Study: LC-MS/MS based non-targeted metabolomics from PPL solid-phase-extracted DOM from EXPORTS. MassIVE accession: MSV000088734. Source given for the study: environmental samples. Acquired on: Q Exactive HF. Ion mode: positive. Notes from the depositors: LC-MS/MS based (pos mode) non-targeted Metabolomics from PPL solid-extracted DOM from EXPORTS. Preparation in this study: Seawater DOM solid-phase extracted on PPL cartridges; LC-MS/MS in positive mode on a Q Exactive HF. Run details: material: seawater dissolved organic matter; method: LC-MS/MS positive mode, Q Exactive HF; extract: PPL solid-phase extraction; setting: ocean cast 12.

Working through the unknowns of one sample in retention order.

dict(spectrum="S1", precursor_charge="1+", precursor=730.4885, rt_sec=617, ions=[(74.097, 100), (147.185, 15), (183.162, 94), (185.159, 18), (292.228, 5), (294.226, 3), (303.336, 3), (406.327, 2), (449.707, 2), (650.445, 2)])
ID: Tentative formulas, best first: C42H68NO9+ (score 0.60, explains 57%). The first would be C42H67NO9 as [M+H]+. Assuming C42H68NO9+: fragments: 292.228 C18H30NO2+, 74.097 C4H12N+. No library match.

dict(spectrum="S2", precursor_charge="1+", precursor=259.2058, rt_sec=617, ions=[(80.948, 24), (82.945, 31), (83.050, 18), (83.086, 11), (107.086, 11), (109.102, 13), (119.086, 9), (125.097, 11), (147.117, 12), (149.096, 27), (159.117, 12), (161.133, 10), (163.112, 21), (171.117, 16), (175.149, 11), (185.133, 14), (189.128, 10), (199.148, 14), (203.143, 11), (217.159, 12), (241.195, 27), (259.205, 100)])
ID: Ion formula C18H27O+; adduct and structure open. Estimated probability 1.00.
Fragment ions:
259.205: precursor
241.195: C18H25+ (H2O lost)
217.159: C15H21O+ (C3H6 lost)
199.148: C15H19+ (C3H8O lost)
189.128: C13H17O+ (C5H10 lost)
185.133: C14H17+ (C4H10O lost)
175.149: C13H19+ (C5H8O lost)
171.117: C13H15+ (C5H12O lost)
163.112: C11H15O+ (C7H12 lost)
161.133: C12H17+ (C6H10O lost)
159.117: C12H15+
149.096: C10H13O+
147.117: C11H15+
125.097: C8H13O+
119.086: C9H11+
109.102: C8H13+
107.086: C8H11+
83.086: C6H11+
83.050: C5H7O+

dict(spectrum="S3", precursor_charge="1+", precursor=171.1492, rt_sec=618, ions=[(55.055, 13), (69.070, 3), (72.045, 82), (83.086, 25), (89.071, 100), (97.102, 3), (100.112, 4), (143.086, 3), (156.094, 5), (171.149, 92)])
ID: Ion C9H19N2O+, likely [M+H]+ of C9H18N2O; structure open. Estimated probability 0.90.
Possible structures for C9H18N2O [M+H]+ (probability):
3-Cyclohexyl-1,1-dimethylurea, CN(C)C(=O)NC1CCCCC1: 14%
not listed: 86%
Fragment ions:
171.149: precursor
89.071: C3H9N2O+ (C6H10 lost)
83.086: C6H11+ (C3H8N2O lost)
72.045: C3H6NO+ (C6H13N lost)
55.055: C4H7+

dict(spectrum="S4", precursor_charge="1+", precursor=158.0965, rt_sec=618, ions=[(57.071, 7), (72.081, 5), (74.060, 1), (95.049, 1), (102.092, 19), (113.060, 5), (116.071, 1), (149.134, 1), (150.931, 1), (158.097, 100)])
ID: No confident formula. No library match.

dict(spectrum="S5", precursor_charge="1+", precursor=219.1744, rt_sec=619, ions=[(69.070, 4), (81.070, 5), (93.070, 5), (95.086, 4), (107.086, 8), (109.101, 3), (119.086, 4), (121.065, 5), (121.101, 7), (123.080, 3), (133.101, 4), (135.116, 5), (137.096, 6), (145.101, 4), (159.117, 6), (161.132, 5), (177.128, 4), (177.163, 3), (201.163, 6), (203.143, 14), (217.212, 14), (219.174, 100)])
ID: Ion C15H23O+, likely [M+H]+ of C15H22O; structure open. Estimated probability 0.83.
Possible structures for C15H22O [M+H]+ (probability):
C=C1CC2(C)CCCC23C(C)C(=O)CC13C: 6%
2,2,7,7-tetramethyltricyclo[6.2.1.01,6]undec-5-en-9-one, CC1(C)C2=CCCC(C)(C)C23CC(=O)C1C3: 5%
4,4,8-trimethyltricyclo[6.3.1.01,6]dodec-5-en-2-one, CC1(C)C=C2CC3(C)CCCC2(C3)C(=O)C1: 3%
not listed: 86%
Fragment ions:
219.174: precursor
203.143: C14H19O+ (CH4 lost)
177.128: C12H17O+ (C3H6 lost)
161.132: C12H17+ (C3H6O lost)
159.117: C12H15+ (C3H8O lost)
145.101: C11H13+ (C4H10O lost)
135.116: C10H15+ (C5H8O lost)
133.101: C10H13+ (C5H10O lost)
123.080: C8H11O+ (C7H12 lost)
121.101: C9H13+ (C6H10O lost)
121.065: C8H9O+ (C7H14 lost)
119.086: C9H11+
109.101: C8H13+
107.086: C8H11+
95.086: C7H11+
93.070: C7H9+
81.070: C6H9+
69.070: C5H9+

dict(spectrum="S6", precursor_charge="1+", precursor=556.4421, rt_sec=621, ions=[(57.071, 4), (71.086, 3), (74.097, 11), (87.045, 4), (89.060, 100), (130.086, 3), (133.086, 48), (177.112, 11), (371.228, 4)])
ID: Likely Octaethylene glycol monododecyl ether, CCCCCCCCCCCCOCCOCCOCCOCCOCCOCCOCCOCCO or a close isomer (C28H58O9, [M+NH4]+). Likely class: Organooxygen compounds. Estimated probability 0.71.
Possible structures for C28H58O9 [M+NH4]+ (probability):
Octaethylene glycol monododecyl ether, CCCCCCCCCCCCOCCOCCOCCOCCOCCOCCOCCOCCO: 71%
not listed: 29%
Fragment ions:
177.112: C8H17O4+
133.086: C6H13O3+
89.060: C4H9O2+
87.045: C4H7O2+
57.071: C4H9+

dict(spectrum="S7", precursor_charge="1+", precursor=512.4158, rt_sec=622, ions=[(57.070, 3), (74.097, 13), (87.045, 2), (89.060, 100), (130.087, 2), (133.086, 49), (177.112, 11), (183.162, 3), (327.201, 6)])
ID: [M+NH4]+ of C26H54O8; a weak lead is Dodecylheptaglycol, CCCCCCCCCCCCOCCOCCOCCOCCOCCOCCOCCO or something close to it. Likely class: Organooxygen compounds. Estimated probability 0.57.
Possible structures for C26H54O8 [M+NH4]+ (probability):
Dodecylheptaglycol, CCCCCCCCCCCCOCCOCCOCCOCCOCCOCCOCCO: 57%
not listed: 43%
Fragment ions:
177.112: C8H17O4+
133.086: C6H13O3+
89.060: C4H9O2+

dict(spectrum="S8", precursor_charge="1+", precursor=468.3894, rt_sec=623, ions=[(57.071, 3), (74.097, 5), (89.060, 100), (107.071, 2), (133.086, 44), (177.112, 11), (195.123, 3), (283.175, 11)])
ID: Ion C24H54NO7+, likely [M+NH4]+ of C24H50O7; structure open. Likely class: Organooxygen compounds. Estimated probability 0.83.
Possible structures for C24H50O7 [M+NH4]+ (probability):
Hexaethylene glycol monododecyl ether, CCCCCCCCCCCCOCCOCCOCCOCCOCCOCCO: 38%
CCCCCCCCCCC(C)OCCOCCOCCOCCOCCOCCO (in silico): 5%
not listed: 57%
Fragment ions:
283.175: C12H27O7+

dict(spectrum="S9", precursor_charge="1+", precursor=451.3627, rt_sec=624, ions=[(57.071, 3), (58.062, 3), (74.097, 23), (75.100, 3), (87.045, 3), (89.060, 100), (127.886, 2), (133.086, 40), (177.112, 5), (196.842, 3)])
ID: [M+H]+ of C24H50O7; a weak lead is Hexaethylene glycol monododecyl ether, CCCCCCCCCCCCOCCOCCOCCOCCOCCOCCO or something close to it. Likely class: Organooxygen compounds. Estimated probability 0.62.
Possible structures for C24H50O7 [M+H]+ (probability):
Hexaethylene glycol monododecyl ether, CCCCCCCCCCCCOCCOCCOCCOCCOCCOCCO: 62%
not listed: 38%

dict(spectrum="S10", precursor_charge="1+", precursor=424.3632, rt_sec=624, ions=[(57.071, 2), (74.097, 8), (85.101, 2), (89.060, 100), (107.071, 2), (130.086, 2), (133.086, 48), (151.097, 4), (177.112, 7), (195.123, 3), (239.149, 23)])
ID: Likely Laureth-5, CCCCCCCCCCCCOCCOCCOCCOCCOCCO or a close isomer (C22H46O6, [M+NH4]+). Likely class: Organooxygen compounds. Estimated probability 0.77.
Possible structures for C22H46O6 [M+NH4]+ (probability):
Laureth-5, CCCCCCCCCCCCOCCOCCOCCOCCOCCO: 48%
CCCCCCCCCCC(C)OCCOCCOCCOCCOCCO: 17%
CCCCCCCCCC(CC)OCCOCCOCCOCCOCCO: 9%
CCCCCCCC(CCCC)OCCOCCOCCOCCOCCO: 4%
not listed: 22%
Fragment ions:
239.149: C10H23O6+

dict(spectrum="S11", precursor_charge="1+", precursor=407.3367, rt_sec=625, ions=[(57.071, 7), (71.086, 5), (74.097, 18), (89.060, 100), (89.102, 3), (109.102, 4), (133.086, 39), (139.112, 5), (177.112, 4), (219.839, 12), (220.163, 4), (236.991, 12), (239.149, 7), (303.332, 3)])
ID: Likely Laureth-5, CCCCCCCCCCCCOCCOCCOCCOCCOCCO or a close isomer (C22H46O6, [M+H]+). Likely class: Organooxygen compounds. Estimated probability 0.71.
Possible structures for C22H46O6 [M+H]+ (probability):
Laureth-5, CCCCCCCCCCCCOCCOCCOCCOCCOCCO: 71%
not listed: 29%
Fragment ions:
139.112: C9H15O+
71.086: C5H11+
57.071: C4H9+

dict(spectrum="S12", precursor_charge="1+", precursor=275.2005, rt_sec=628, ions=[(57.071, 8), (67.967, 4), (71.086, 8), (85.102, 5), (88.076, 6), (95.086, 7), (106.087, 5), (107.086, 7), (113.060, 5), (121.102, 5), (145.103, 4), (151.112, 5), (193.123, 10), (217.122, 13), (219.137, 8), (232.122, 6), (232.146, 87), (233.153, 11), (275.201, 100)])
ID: Best ion formula, uncertain: C18H27O2+. Estimated probability 0.70.
Fragment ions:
275.201: precursor
232.146: C15H20O2+•
217.122: C14H17O2+ (C4H10 lost)
193.123: C12H17O2+ (C6H10 lost)
151.112: C10H15O+
121.102: C9H13+
113.060: C6H9O2+
107.086: C8H11+
95.086: C7H11+
85.102: C6H13+
71.086: C5H11+
57.071: C4H9+

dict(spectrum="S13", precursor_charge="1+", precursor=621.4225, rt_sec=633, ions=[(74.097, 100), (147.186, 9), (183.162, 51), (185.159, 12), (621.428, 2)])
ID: Fragments with one fitting formula: 74.097 C4H12N+. Tentative formulas, best first: C33H57N4O7+ (score 0.11, explains 68%). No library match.

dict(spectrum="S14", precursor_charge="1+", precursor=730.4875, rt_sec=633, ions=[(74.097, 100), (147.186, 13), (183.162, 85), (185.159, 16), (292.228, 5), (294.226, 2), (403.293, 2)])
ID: Fragments with one fitting formula: 74.097 C4H12N+. Tentative formulas, best first: C42H68NO9+ (score 0.12, explains 66%). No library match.

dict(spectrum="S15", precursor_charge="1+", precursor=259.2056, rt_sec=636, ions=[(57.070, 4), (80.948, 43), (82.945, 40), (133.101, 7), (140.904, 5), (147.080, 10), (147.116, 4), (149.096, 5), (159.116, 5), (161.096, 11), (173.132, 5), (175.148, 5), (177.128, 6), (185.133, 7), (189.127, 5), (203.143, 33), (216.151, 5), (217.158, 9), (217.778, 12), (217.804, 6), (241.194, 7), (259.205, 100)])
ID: Ion formula C18H27O+; adduct and structure open. This scan alone may not settle the call.

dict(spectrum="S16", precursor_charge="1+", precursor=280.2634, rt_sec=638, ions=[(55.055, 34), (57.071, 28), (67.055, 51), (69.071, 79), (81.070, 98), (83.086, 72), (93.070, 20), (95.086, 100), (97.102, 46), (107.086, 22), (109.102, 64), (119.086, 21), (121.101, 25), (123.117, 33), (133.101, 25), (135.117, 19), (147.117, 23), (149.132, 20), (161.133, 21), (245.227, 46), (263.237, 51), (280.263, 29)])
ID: A weak lead: FA 18:2 amide, C18H33NO, [M+H]+. Estimated probability 0.66.
Fragment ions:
280.263: precursor
263.237: C18H31O+ (NH3 lost)
245.227: C18H29+ (H2O + NH3 lost)
149.132: C11H17+
147.117: C11H15+
135.117: C10H15+
133.101: C10H13+
123.117: C9H15+
121.101: C9H13+
119.086: C9H11+
109.102: C8H13+
107.086: C8H11+
97.102: C7H13+
95.086: C7H11+
93.070: C7H9+
83.086: C6H11+
81.070: C6H9+
69.071: C5H9+
67.055: C5H7+
57.071: C4H9+
55.055: C4H7+

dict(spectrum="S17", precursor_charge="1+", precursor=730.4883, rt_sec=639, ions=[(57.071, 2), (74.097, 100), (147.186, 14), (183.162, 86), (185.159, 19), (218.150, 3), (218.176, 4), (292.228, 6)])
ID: Fragments with one fitting formula: 74.097 C4H12N+. Tentative formulas, best first: C42H68NO9+ (score 0.37, explains 61%). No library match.

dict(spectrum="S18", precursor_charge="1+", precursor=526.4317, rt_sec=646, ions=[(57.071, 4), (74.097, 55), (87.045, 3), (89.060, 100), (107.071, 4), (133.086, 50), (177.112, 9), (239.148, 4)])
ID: Best ion formula, uncertain: C27H60NO8+. Likely class: Organooxygen compounds. Estimated probability 0.62.

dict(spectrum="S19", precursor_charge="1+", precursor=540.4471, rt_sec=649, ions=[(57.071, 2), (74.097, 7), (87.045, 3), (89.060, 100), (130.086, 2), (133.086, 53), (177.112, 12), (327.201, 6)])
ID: [M+NH4]+ of C28H58O8; a weak lead is CCCCCCCCCCCCCCOCCOCCOCCOCCOCCOCCOCCO or something close to it. Likely class: Organooxygen compounds. Estimated probability 0.60.
Possible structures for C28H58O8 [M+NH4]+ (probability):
CCCCCCCCCCCCCCOCCOCCOCCOCCOCCOCCOCCO: 60%
not listed: 40%

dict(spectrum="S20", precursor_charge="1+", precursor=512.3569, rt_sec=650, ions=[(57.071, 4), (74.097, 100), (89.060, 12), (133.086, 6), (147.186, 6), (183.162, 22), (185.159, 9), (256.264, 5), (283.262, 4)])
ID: Fragments with one fitting formula: 133.086 C6H13O3+, 89.060 C4H9O2+, 74.097 C4H12N+. Tentative formulas, best first: C28H50NO7+ (score 0.15, explains 64%). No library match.

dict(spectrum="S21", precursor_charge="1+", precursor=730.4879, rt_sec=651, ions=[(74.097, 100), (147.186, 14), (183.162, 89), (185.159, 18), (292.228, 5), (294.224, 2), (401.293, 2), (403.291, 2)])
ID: Fragments with one fitting formula: 74.097 C4H12N+. Tentative formulas, best first: C42H68NO9+ (score 0.14, explains 64%). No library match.

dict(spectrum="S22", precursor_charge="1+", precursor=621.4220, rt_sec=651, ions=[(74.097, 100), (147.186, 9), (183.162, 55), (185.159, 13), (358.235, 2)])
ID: Fragments with one fitting formula: 74.097 C4H12N+. Tentative formulas, best first: C33H57N4O7+ (score 0.11, explains 68%). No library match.
